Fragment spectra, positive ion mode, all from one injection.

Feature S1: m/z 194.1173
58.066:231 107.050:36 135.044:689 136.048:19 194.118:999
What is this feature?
[M]+ of C11H16NO2; best candidate, uncertain: (4-carboxyphenyl)methyl-trimethylazanium, C[N+](C)(C)Cc1ccc(C(=O)O)cc1. Retention time: 373 s.
Possible structures for C11H16NO2 [M]+ (probability): (4-carboxyphenyl)methyl-trimethylazanium, C[N+](C)(C)Cc1ccc(C(=O)O)cc1, p=58%; (3-carboxyphenyl)methyl-trimethylazanium, C[N+](C)(C)Cc1cccc(C(=O)O)c1, p=6%; none of these, p=36%
Peak assignments: 194.118 C11H16NO2+ precursor; 135.044 C8H7O2+ loss of C3H9N; 107.050 C7H7O+ loss of C4H9NO; 58.066 C3H8N+

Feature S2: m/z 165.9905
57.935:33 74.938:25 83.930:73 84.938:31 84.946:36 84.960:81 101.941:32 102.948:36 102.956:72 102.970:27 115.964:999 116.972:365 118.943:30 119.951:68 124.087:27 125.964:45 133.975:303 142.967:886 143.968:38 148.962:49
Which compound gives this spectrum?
Reads as inorganic or metal-containing ion. Retention time: 374 s.

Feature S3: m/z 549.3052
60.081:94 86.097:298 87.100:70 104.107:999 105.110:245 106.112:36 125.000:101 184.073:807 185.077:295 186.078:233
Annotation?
By mass alone: 104.107 C5H14NO+, 86.097 C5H12N+, 60.081 C3H10N+. Retention time: 376 s.

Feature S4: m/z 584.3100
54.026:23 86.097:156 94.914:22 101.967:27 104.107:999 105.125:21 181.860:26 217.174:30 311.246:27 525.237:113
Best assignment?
Formula candidates: C26H50NO11S+ 0.15. Precursor loses C3H9N to 525.237. By mass alone: 104.107 C5H14NO+, 86.097 C5H12N+. Retention time: 377 s.

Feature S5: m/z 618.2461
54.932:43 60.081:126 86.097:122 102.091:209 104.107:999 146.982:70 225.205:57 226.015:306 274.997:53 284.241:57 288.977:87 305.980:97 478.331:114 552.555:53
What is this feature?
By mass alone: 104.107 C5H14NO+, 102.091 C5H12NO+, 86.097 C5H12N+, 60.081 C3H10N+. Retention time: 377 s.

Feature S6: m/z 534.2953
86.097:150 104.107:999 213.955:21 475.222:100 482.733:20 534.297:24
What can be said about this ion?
Likely the lipid LPC 16:0 (C24H50NO7P, [M+K]+). Retention time: 377 s.
Peak assignments: 534.297 C24H50KNO7P+ precursor; 475.222 C21H41KO7P+ loss of C3H9N; 104.107 C5H14NO+; 86.097 C5H12N+

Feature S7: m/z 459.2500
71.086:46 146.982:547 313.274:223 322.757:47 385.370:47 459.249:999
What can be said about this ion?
Best ion formula, uncertain: C21H41NaO7P+. A better scan would help confirm this. Retention time: 378 s.
Possible structures for C21H41O7P [M+Na]+ (probability): C=COP(=O)(O)OCC(O)COC(=O)CCCCCCCCCCCCCCC, p=16%; CCCCCCCCCCCCCCCC(=O)OCC(O)COP1(=O)OCCO1 (in silico), p=6%; none of these, p=78%
Peak assignments: 459.249 C21H41NaO7P+ precursor; 313.274 C19H37O3+; 146.982 C2H5NaO4P+; 71.086 C5H11+

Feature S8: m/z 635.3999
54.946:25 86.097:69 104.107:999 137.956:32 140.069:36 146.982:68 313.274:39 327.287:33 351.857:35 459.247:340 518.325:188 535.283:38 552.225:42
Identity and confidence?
By mass alone: 104.107 C5H14NO+, 86.097 C5H12N+. Retention time: 378 s.

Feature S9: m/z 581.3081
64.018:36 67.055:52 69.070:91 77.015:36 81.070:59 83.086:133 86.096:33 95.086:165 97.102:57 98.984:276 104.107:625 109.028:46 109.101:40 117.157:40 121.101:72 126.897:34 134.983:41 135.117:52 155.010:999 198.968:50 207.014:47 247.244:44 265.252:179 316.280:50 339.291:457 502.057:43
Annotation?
A weak lead: LPI 18:1, C27H51O12P, [M+H-H2O]+. Retention time: 379 s.
Peak assignments: 339.291 C21H39O3+; 265.252 C18H33O+; 207.014 C6H7O8+; 155.010 C3H8O5P+; 135.117 C10H15+; 121.101 C9H13+; 109.028 C6H5O2+; 98.984 H4O4P+; 97.102 C7H13+; 95.086 C7H11+; 83.086 C6H11+; 81.070 C6H9+; 69.070 C5H9+; 67.055 C5H7+

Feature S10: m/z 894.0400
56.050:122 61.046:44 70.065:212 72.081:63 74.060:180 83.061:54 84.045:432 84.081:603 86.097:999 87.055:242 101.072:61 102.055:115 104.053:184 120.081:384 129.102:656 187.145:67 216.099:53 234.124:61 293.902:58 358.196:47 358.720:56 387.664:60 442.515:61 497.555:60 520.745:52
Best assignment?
By mass alone: 129.102 C6H13N2O+, 120.081 C8H10N+, 102.055 C4H8NO2+, 101.072 C4H9N2O+, 87.055 C3H7N2O+, 86.097 C5H12N+, 84.081 C5H10N+, 84.045 C4H6NO+, 83.061 C4H7N2+, 74.060 C3H8NO+, 72.081 C4H10N+, 70.065 C4H8N+, 56.050 C3H6N+. Retention time: 380 s.

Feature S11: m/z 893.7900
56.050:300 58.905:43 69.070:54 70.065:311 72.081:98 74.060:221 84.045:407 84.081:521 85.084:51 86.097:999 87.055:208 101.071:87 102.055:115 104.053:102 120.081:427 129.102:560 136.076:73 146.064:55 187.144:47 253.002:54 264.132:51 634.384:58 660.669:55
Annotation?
By mass alone: 136.076 C8H10NO+, 129.102 C6H13N2O+, 120.081 C8H10N+, 102.055 C4H8NO2+, 101.071 C4H9N2O+, 87.055 C3H7N2O+, 86.097 C5H12N+, 84.081 C5H10N+, 84.045 C4H6NO+, 74.060 C3H8NO+, 72.081 C4H10N+, 70.065 C4H8N+, 69.070 C5H9+, 56.050 C3H6N+. Retention time: 381 s.

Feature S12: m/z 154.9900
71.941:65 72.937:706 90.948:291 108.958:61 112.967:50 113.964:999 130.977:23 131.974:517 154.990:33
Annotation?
Reads as inorganic or metal-containing ion. Retention time: 383 s.

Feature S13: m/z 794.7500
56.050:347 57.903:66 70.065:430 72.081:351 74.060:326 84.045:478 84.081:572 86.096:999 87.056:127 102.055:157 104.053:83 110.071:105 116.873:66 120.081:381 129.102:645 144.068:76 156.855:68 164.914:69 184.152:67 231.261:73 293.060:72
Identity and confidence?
By mass alone: 120.081 C8H10N+, 110.071 C5H8N3+, 102.055 C4H8NO2+, 87.056 C3H7N2O+, 86.096 C5H12N+, 84.081 C5H10N+, 84.045 C4H6NO+, 74.060 C3H8NO+, 72.081 C4H10N+, 70.065 C4H8N+, 56.050 C3H6N+. Retention time: 383 s.

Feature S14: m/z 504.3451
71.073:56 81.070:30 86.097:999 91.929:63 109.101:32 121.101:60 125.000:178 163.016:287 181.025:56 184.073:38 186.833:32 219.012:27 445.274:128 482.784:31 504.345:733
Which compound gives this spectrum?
Best ion formula, uncertain: C26H51NO6P+. Likely class: Glycerophospholipids. Retention time: 386 s.
Peak assignments: 504.345 C26H51NO6P+ precursor; 445.274 C23H42O6P+ loss of C3H9N; 163.016 C5H8O4P+; 125.000 C2H6O4P+; 121.101 C9H13+; 86.097 C5H12N+

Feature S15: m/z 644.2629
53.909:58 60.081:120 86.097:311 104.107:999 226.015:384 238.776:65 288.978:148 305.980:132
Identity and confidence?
By mass alone: 104.107 C5H14NO+, 86.097 C5H12N+, 60.081 C3H10N+. Retention time: 387 s.

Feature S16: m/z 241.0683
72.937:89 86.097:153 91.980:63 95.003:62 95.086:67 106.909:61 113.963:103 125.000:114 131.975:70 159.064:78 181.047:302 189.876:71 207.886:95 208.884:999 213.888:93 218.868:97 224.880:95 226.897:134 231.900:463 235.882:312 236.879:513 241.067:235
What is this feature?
Reads as inorganic or metal-containing ion. Retention time: 389 s.

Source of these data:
Source: Mus musculus
MS platform: Q Exactive
Run details: method: reverse phase C18, positive ESI, Q Exactive; extract: methanol-water (1:1); material: liver
Title: ABX 3D Mouse Plates 1-16
MassIVE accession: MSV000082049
